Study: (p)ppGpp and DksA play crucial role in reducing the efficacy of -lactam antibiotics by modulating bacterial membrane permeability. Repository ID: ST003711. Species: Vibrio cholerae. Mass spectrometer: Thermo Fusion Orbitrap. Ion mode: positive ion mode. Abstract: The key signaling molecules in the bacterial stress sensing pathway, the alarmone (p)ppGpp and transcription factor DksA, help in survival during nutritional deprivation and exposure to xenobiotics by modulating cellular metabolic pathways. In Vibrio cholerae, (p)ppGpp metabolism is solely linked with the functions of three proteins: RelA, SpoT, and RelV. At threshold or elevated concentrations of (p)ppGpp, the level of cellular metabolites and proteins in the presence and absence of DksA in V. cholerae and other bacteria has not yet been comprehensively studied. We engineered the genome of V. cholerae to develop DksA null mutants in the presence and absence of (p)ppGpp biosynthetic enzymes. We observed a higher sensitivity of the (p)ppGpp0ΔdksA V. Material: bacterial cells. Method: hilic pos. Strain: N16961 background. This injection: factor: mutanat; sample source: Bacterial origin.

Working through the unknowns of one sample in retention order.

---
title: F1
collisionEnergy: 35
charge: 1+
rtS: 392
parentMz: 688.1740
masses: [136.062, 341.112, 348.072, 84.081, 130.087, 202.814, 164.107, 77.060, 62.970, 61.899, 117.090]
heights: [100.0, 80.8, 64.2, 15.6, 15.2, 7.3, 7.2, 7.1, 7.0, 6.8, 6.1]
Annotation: Unknown.

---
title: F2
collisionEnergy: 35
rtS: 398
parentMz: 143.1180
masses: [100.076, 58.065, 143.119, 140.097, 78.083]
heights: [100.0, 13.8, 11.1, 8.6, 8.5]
ion: ["C5H10NO+ loss of C2H5N", "C3H8N+ loss of C4H7NO", "C7H15N2O+ (precursor)", null, null]
Annotation: C7H15N2O+; most likely C7H14N2O as [M+H]+. No structure assigned.

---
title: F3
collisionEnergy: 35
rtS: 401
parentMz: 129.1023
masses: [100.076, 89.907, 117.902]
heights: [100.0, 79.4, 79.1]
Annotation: C6H13N2O+; most likely C6H12N2O as [M+H]+. No structure assigned.
